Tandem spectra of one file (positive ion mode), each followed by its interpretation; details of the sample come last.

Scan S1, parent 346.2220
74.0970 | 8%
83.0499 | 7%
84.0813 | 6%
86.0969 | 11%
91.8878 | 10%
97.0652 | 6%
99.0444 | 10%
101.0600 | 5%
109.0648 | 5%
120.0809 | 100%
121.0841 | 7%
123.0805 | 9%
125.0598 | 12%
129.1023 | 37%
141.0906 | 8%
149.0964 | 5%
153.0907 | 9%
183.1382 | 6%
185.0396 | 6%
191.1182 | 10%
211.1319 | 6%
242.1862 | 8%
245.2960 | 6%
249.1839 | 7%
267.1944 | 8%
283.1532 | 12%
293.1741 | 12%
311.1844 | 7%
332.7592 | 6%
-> Tentative composition C17H32NO6+. Confidence 0.69. Retention time: 3.0 min.
Annotated peaks: 293.1741 C17H25O4+ | 183.1382 C11H19O2+ | 153.0907 C9H13O2+ | 149.0964 C10H13O+ | 141.0906 C8H13O2+ | 125.0598 C7H9O2+ | 123.0805 C8H11O+ | 109.0648 C7H9O+ | 101.0600 C5H9O2+ | 99.0444 C5H7O2+ | 97.0652 C6H9O+ | 83.0499 C5H7O+

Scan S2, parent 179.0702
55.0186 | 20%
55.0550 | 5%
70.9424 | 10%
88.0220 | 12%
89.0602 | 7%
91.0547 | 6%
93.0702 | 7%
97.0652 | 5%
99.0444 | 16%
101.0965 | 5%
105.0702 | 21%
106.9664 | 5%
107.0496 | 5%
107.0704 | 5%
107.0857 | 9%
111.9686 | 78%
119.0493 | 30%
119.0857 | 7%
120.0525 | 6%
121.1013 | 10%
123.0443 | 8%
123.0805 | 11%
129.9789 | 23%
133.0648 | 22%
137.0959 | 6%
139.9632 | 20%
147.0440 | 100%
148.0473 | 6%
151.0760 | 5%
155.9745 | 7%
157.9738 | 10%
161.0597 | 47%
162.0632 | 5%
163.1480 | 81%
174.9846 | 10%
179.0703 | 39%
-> Likely formula C10H10O3 ([M+H]+, ion C10H11O3+). Confidence 0.74. Retention time: 3.0 min.
Annotated peaks: 179.0703 C10H11O3+ (precursor) | 161.0597 C10H9O2+ | 151.0760 C9H11O2+ | 147.0440 C9H7O2+ | 133.0648 C9H9O+ | 123.0805 C8H11O+ | 123.0443 C7H7O2+ | 119.0493 C8H7O+ | 107.0857 C8H11+ | 107.0496 C7H7O+ | 105.0702 C8H9+ | 99.0444 C5H7O2+ | 97.0652 C6H9O+ | 93.0702 C7H9+ | 91.0547 C7H7+ | 55.0550 C4H7+ | 55.0186 C3H3O+

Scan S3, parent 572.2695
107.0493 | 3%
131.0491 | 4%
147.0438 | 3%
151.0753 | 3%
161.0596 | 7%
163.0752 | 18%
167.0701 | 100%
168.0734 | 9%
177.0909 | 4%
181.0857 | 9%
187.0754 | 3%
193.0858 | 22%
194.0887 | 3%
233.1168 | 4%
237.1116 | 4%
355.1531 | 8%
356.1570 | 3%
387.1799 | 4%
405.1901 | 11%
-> [M+NH4]+ of C27H38O12; a weak lead is Ssioriside, COc1cc(CC(CO)C(COC2OCC(O)C(O)C2O)Cc2cc(OC)c(O)c(OC)c2)cc(OC)c1O or something close to it. Likely class: Lignan glycosides. Confidence 0.69. Retention time: 2.9 min.
Annotated peaks: 405.1901 C22H29O7+ | 233.1168 C14H17O3+ | 193.0858 C11H13O3+ | 181.0857 C10H13O3+ | 167.0701 C9H11O3+ | 163.0752 C10H11O2+ | 161.0596 C10H9O2+ | 131.0491 C9H7O+
Candidates for C27H38O12 [M+NH4]+, with the chance of each: Ssioriside, COc1cc(CC(CO)C(COC2OCC(O)C(O)C2O)Cc2cc(OC)c(O)c(OC)c2)cc(OC)c1O, p=0.69 | other, p=0.31

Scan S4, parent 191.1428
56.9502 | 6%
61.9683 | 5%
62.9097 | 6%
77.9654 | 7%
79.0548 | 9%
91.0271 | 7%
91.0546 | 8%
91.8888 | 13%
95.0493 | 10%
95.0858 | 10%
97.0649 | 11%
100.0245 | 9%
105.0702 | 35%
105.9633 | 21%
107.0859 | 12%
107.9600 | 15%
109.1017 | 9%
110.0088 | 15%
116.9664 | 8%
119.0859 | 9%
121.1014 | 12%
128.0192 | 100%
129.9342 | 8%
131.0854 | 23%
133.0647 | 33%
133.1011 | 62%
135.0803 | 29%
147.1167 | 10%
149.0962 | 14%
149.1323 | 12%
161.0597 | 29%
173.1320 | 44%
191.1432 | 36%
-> The ion is C13H19O+. Confidence 1.00. Retention time: 2.9 min.
Annotated peaks: 191.1432 C13H19O+ (precursor) | 173.1320 C13H17+ | 149.1323 C11H17+ | 149.0962 C10H13O+ | 147.1167 C11H15+ | 135.0803 C9H11O+ | 133.1011 C10H13+ | 133.0647 C9H9O+ | 131.0854 C10H11+ | 121.1014 C9H13+ | 119.0859 C9H11+ | 109.1017 C8H13+ | 107.0859 C8H11+ | 105.0702 C8H9+ | 97.0649 C6H9O+ | 95.0858 C7H11+ | 95.0493 C6H7O+ | 91.0546 C7H7+ | 79.0548 C6H7+

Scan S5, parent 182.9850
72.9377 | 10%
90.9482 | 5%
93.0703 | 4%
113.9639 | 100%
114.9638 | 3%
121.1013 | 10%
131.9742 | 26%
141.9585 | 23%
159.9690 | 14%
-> Likely inorganic or metal-containing ion. Confidence 0.80. Retention time: 2.9 min.

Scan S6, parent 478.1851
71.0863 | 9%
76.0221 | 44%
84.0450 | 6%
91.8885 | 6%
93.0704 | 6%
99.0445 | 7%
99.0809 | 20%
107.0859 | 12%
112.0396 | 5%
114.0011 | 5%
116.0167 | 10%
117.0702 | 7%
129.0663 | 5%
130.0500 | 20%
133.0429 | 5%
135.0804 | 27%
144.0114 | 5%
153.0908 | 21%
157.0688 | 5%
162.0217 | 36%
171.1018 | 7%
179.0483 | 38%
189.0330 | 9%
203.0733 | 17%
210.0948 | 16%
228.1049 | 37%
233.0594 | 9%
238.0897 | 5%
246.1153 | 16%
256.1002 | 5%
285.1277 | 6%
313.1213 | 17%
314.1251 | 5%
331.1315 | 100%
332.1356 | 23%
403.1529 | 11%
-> Likely formula C19H31N3O9S ([M+H]+, ion C19H32N3O9S+). Likely class: Carboxylic acids and derivatives. Confidence 0.98. Retention time: 2.9 min.
Annotated peaks: 403.1529 C17H27N2O7S+ | 313.1213 C14H21N2O4S+ | 285.1277 C13H21N2O3S+ | 256.1002 C12H18NO3S+ | 238.0897 C12H16NO2S+ | 228.1049 C11H18NO2S+ | 210.0948 C11H16NOS+ | 179.0483 C5H11N2O3S+ | 171.1018 C9H15O3+ | 162.0217 C5H8NO3S+ | 157.0688 C8H13OS+ | 153.0908 C9H13O2+ | 144.0114 C5H6NO2S+ | 135.0804 C9H11O+ | 133.0429 C4H9N2OS+ | 130.0500 C5H8NO3+ | 129.0663 C5H9N2O2+ | 117.0702 C9H9+ | 116.0167 C4H6NOS+ | 114.0011 C4H4NOS+ | 112.0396 C5H6NO2+ | 107.0859 C8H11+ | 99.0809 C6H11O+ | 99.0445 C5H7O2+ | 93.0704 C7H9+ | 84.0450 C4H6NO+ | 76.0221 C2H6NS+ | 71.0863 C5H11+
Candidates for C19H31N3O9S [M+H]+, with the chance of each: CCCCCC(=O)C(CC(=O)O)SCC(NC(=O)CCC(N)C(=O)O)C(=O)NCC(=O)O (in silico), p=0.05 | NC(CCC(=O)NC(CSC1CC(=O)OC1CCCCCO)C(=O)NCC(=O)O)C(=O)O (in silico), p=0.04 | CCCCCC(=O)CC(SCC(NC(=O)CCC(N)C(=O)O)C(=O)NCC(=O)O)C(=O)O (in silico), p=0.03 | other, p=0.88

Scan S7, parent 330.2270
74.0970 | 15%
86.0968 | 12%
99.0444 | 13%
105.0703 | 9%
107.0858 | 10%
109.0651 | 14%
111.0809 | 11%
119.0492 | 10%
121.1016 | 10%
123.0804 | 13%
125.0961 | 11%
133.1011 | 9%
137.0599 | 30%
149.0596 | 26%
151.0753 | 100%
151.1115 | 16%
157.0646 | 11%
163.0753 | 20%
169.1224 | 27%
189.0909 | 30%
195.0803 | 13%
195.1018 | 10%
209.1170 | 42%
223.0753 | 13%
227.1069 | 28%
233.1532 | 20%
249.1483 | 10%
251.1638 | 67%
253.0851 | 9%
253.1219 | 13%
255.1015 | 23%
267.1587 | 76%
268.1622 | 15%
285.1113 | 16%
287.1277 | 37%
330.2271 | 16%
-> Likely formula C17H28O5 ([M+NH4]+, ion C17H32NO5+). Confidence 0.72. Retention time: 3.0 min.
Annotated peaks: 330.2271 C17H32NO5+ (precursor) | 267.1587 C15H23O4+ | 251.1638 C15H23O3+ | 249.1483 C15H21O3+ | 233.1532 C15H21O2+ | 169.1224 C10H17O2+ | 163.0753 C10H11O2+ | 157.0646 C11H9O+ | 151.1115 C10H15O+ | 151.0753 C9H11O2+ | 149.0596 C9H9O2+ | 137.0599 C8H9O2+ | 133.1011 C10H13+ | 125.0961 C8H13O+ | 123.0804 C8H11O+ | 121.1016 C9H13+ | 119.0492 C8H7O+ | 111.0809 C7H11O+ | 109.0651 C7H9O+ | 107.0858 C8H11+ | 105.0703 C8H9+ | 99.0444 C5H7O2+
Candidates for C17H28O5 [M+NH4]+, with the chance of each: Arteether, CCOC1OC2OC3(C)CCC4C(C)CCC(C1C)C24OO3, p=0.12 | other, p=0.88

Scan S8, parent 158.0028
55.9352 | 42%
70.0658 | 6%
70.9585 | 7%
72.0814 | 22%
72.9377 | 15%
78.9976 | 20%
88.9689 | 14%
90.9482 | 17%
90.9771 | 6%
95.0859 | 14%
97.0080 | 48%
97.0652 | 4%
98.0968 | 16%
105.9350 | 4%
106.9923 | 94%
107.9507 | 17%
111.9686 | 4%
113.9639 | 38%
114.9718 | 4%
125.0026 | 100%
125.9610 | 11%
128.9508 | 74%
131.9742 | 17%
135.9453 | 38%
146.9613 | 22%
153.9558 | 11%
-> Probably not a sample metabolite as such: iron adduct ion, FeC5H10O2+. This scan alone may not settle the call. Confidence 0.95. Retention time: 3.0 min.

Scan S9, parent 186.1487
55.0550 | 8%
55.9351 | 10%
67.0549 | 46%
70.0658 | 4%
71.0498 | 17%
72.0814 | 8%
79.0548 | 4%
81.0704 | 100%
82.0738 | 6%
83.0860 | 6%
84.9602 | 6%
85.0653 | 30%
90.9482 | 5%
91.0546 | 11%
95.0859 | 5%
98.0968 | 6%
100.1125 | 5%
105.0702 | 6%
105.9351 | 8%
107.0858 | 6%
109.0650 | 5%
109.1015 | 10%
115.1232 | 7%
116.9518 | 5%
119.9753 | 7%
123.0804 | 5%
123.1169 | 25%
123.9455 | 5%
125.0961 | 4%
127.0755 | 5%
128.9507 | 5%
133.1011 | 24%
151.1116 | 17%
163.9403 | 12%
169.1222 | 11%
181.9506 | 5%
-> Likely formula C10H16O2 ([M+NH4]+, ion C10H20NO2+). Confidence 0.80. Retention time: 3.0 min.
Annotated peaks: 169.1222 C10H17O2+ | 151.1116 C10H15O+ | 133.1011 C10H13+ | 127.0755 C7H11O2+ | 123.1169 C9H15+ | 123.0804 C8H11O+ | 109.1015 C8H13+ | 109.0650 C7H9O+ | 107.0858 C8H11+ | 105.0702 C8H9+ | 95.0859 C7H11+ | 91.0546 C7H7+ | 85.0653 C5H9O+ | 83.0860 C6H11+ | 81.0704 C6H9+ | 79.0548 C6H7+ | 71.0498 C4H7O+ | 67.0549 C5H7+ | 55.0550 C4H7+

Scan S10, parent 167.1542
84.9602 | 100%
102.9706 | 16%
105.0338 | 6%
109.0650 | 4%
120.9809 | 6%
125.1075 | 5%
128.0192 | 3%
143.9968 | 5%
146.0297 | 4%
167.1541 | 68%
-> Tentative composition C10H19N2+. This spectrum alone may not be enough to confirm it. Some main peaks are unassigned, so the spectrum may be mixed. Retention time: 3.0 min.

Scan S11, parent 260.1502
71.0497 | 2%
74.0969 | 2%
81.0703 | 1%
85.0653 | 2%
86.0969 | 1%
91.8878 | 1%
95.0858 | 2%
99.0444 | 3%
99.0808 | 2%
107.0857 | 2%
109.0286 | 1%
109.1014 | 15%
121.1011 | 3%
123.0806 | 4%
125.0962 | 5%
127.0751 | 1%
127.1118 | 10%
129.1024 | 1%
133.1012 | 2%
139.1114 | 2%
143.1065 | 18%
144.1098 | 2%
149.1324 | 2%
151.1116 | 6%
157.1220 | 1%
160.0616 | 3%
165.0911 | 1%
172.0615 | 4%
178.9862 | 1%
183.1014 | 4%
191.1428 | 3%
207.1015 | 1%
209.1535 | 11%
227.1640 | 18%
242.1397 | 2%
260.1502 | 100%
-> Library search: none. No formula scored well. Fragments with one fitting formula: 172.0615 C8H6N5+, 160.0616 C7H6N5+, 151.1116 C10H15O+, 143.1065 C8H15O2+, 129.1024 C6H13N2O+, 127.1118 C8H15O+, 127.0751 C7H11O2+, 125.0962 C8H13O+, 123.0806 C8H11O+, 121.1011 C9H13+, 109.1014 C8H13+, 107.0857 C8H11+, 99.0808 C6H11O+, 99.0444 C5H7O2+, 95.0858 C7H11+, 86.0969 C5H12N+, 85.0653 C5H9O+, 81.0703 C6H9+, 74.0969 C4H12N+, 71.0497 C4H7O+. Retention time: 2.8 min.

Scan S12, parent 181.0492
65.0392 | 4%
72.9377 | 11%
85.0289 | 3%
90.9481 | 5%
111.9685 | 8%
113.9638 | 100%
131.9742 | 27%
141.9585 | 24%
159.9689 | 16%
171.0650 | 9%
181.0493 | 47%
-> The ion is C9H9O4+. Some main peaks are unassigned, so the spectrum may be mixed. Retention time: 2.8 min.

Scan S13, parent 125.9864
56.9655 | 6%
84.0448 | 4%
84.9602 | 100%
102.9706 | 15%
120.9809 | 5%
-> Probably not a sample metabolite as such: calcium adduct ion, CaC3H4NO2+. Confidence 0.65. Retention time: 3.0 min.

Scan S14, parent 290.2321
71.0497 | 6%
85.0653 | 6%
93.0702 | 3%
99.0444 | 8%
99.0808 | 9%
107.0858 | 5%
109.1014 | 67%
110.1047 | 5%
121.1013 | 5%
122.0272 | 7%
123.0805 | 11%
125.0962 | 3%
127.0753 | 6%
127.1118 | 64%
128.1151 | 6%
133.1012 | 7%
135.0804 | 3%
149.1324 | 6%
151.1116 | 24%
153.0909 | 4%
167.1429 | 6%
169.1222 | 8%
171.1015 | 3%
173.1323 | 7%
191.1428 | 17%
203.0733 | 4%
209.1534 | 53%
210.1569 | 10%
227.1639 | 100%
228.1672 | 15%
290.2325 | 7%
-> Likely formula C15H28O4 ([M+NH4]+, ion C15H32NO4+). Confidence 0.85. Retention time: 2.8 min.
Annotated peaks: 290.2325 C15H32NO4+ (precursor) | 227.1639 C13H23O3+ | 209.1534 C13H21O2+ | 191.1428 C13H19O+ | 173.1323 C13H17+ | 151.1116 C10H15O+ | 149.1324 C11H17+ | 133.1012 C10H13+ | 127.1118 C8H15O+ | 127.0753 C7H11O2+ | 123.0805 C8H11O+ | 121.1013 C9H13+ | 109.1014 C8H13+ | 107.0858 C8H11+ | 99.0808 C6H11O+ | 99.0444 C5H7O2+ | 85.0653 C5H9O+ | 71.0497 C4H7O+

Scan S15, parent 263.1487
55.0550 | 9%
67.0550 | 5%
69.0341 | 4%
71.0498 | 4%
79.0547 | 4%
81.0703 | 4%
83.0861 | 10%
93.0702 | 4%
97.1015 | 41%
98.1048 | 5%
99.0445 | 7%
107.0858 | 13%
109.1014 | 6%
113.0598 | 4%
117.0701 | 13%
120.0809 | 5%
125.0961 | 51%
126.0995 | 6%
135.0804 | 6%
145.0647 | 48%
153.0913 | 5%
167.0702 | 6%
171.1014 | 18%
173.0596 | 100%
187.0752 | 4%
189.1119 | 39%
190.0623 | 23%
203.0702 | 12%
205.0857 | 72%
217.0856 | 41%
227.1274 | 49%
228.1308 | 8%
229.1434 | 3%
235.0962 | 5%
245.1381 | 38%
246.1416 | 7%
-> The ion is C12H23O6+. Confidence 0.99. Retention time: 2.9 min.
Annotated peaks: 245.1381 C12H21O5+ | 227.1274 C12H19O4+ | 189.1119 C9H17O4+ | 171.1014 C9H15O3+ | 167.0702 C9H11O3+ | 153.0913 C9H13O2+ | 145.0647 C10H9O+ | 135.0804 C9H11O+ | 125.0961 C8H13O+ | 117.0701 C9H9+ | 109.1014 C8H13+ | 107.0858 C8H11+ | 99.0445 C5H7O2+ | 97.1015 C7H13+ | 83.0861 C6H11+ | 81.0703 C6H9+ | 79.0547 C6H7+ | 67.0550 C5H7+ | 55.0550 C4H7+

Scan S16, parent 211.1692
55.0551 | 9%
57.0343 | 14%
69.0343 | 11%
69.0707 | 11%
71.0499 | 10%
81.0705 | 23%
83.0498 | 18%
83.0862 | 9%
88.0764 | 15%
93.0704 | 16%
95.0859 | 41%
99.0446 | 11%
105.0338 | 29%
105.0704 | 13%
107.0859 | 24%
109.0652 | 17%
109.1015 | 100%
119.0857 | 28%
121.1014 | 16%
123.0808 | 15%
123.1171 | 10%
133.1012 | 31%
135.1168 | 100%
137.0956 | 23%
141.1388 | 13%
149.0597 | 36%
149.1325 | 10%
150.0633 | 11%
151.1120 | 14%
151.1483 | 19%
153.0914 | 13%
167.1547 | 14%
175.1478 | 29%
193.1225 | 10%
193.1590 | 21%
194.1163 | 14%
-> Likely formula C13H22O2 ([M+H]+, ion C13H23O2+). Confidence 0.81. Retention time: 3.0 min.
Annotated peaks: 193.1590 C13H21O+ | 175.1478 C13H19+ | 153.0914 C9H13O2+ | 151.1483 C11H19+ | 151.1120 C10H15O+ | 149.1325 C11H17+ | 137.0956 C9H13O+ | 135.1168 C10H15+ | 133.1012 C10H13+ | 123.1171 C9H15+ | 123.0808 C8H11O+ | 121.1014 C9H13+ | 109.1015 C8H13+ | 109.0652 C7H9O+ | 107.0859 C8H11+ | 105.0704 C8H9+ | 99.0446 C5H7O2+ | 95.0859 C7H11+ | 93.0704 C7H9+ | 83.0862 C6H11+ | 83.0498 C5H7O+ | 81.0705 C6H9+ | 71.0499 C4H7O+ | 69.0707 C5H9+ | 69.0343 C4H5O+ | 57.0343 C3H5O+ | 55.0551 C4H7+

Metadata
Source: Homo sapiens
MS platform: Q Exactive
Study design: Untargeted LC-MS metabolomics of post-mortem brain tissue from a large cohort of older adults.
Material: brain tissue
Title: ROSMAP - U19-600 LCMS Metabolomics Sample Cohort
